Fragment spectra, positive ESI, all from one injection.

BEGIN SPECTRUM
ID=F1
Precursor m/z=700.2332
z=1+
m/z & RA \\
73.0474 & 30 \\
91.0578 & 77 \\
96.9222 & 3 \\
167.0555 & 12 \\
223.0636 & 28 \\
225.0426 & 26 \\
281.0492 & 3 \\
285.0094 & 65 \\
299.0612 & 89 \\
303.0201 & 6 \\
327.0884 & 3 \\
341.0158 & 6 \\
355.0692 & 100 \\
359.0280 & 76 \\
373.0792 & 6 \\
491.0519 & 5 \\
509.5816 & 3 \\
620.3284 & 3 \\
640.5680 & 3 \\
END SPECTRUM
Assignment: Reads as siloxane background ion. Estimated probability 0.95. RT = 20.9 min

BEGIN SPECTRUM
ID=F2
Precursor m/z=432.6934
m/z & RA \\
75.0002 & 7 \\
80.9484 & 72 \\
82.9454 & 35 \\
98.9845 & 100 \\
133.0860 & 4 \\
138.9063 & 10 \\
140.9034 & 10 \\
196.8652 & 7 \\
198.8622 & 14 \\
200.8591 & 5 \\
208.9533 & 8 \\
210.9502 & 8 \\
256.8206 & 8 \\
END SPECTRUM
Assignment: Reads as inorganic or metal-containing ion. Estimated probability 0.80. RT = 21.0 min

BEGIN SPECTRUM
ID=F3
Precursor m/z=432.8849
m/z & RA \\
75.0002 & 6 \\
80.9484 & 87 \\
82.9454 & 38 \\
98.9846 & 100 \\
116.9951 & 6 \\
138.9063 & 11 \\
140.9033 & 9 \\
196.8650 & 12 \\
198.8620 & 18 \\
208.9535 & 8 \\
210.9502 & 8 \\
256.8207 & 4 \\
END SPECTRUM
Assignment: Reads as inorganic or metal-containing ion. Estimated probability 0.80. RT = 21.1 min

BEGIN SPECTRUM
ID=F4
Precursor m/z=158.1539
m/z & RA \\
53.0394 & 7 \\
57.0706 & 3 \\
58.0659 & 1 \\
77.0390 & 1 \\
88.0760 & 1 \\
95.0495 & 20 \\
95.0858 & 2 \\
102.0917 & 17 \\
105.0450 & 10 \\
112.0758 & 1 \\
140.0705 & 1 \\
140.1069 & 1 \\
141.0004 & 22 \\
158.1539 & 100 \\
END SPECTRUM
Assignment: C9H20NO+; most likely C9H19NO as [M+H]+. No structure assigned. RT = 21.0 min

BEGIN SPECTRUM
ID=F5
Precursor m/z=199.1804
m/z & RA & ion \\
55.0550 & 7 & C4H7+ \\
69.0705 & 38 & C5H9+ \\
71.0497 & 8 & C4H7O+ \\
74.0970 & 89 & C4H12N+ \\
80.9484 & 100 &  \\
81.0704 & 14 & C6H9+ \\
82.9454 & 47 &  \\
83.0861 & 16 & C6H11+ \\
85.0653 & 10 & C5H9O+ \\
93.0703 & 8 & C7H9+ \\
95.0860 & 8 & C7H11+ \\
97.1016 & 9 & C7H13+ \\
100.0761 & 29 & C5H10NO+ (loss of C6H13N) \\
107.0859 & 14 & C8H11+ (loss of C3H12N2O) \\
111.1171 & 25 & C8H15+ (loss of C3H8N2O) \\
121.1014 & 10 & C9H13+ (loss of C2H10N2O) \\
135.1169 & 10 & C10H15+ (loss of CH8N2O) \\
139.0754 & 8 &  \\
163.1481 & 14 &  \\
181.0857 & 7 &  \\
181.1223 & 11 &  \\
199.1804 & 50 & C11H23N2O+ precursor \\
END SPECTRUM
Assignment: Tentative composition C11H23N2O+. This spectrum alone may not be enough to confirm it. Estimated probability 0.74. RT = 20.8 min

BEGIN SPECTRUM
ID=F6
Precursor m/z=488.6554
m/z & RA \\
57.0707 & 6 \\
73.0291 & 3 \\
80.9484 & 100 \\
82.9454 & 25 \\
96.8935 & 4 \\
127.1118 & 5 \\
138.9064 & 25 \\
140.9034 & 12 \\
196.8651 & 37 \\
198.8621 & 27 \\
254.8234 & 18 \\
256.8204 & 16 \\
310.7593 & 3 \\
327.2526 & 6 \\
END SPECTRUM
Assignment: Reads as inorganic or metal-containing ion. Estimated probability 0.80. RT = 21.0 min

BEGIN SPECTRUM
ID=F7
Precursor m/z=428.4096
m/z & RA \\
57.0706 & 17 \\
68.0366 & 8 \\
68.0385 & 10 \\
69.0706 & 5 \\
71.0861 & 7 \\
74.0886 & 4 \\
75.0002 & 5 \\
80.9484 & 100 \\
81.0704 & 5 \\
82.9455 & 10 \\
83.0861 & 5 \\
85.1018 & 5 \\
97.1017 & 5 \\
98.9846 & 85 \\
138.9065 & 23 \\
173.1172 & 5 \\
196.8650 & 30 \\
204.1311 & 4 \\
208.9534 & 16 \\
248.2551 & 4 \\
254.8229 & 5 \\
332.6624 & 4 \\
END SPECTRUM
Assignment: Tentative composition C26H54NO3+. Another ion of the same compound would help confirm this. Much of the strong signal is not assigned to this ion. RT = 20.8 min

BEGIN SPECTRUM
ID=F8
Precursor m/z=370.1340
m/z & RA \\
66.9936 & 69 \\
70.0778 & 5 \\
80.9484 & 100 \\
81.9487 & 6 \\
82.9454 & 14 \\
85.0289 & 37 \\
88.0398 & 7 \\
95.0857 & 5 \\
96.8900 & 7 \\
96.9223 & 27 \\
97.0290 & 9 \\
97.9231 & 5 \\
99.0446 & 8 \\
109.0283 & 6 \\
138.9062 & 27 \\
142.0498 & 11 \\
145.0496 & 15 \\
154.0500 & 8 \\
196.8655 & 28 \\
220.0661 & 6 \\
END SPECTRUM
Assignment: Fragments with one fitting formula: 142.0498 C6H8NO3+, 99.0446 C5H7O2+, 97.0290 C5H5O2+, 95.0857 C7H11+, 88.0398 C3H6NO2+, 85.0289 C4H5O2+. RT = 21.1 min

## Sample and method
Mass spectrometer: Q Exactive
Run type: blank
Project: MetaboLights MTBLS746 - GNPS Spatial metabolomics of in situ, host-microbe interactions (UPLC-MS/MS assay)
